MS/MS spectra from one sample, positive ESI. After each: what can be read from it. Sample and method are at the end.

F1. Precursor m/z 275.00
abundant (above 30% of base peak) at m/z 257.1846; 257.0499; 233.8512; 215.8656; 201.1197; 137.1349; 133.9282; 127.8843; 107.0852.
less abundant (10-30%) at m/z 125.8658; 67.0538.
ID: Reads as inorganic or metal-containing ion. This scan alone may not settle the call. (p = 0.78). Eluted at 17.4 min.

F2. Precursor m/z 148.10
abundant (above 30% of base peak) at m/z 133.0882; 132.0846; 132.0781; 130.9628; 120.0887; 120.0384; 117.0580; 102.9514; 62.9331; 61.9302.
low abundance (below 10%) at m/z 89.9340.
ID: Reads as inorganic or metal-containing ion. This scan alone may not settle the call. (p = 0.78). Eluted at 17.5 min.

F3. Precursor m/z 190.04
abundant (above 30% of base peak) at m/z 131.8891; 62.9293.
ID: Reads as inorganic or metal-containing ion. This scan alone may not settle the call. (p = 0.78). Eluted at 17.5 min.

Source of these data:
Sample origin: Mus musculus
Instrument: ABI Sciex 5600 TripleTOF
Study design: Mouse serum tryptophan metabolites were measured to test whether their levels depend on AHR and CYP1A1 expression. Serum from wild type, Ahr heterozygous and Ahr knockout mice on chow was compared, and wild type mice with or without PCB126 exposure were also compared.
Treatment: none (chow diet)
Material: serum
Genotype: Ahr heterozygous (Ahr+/-)
Sample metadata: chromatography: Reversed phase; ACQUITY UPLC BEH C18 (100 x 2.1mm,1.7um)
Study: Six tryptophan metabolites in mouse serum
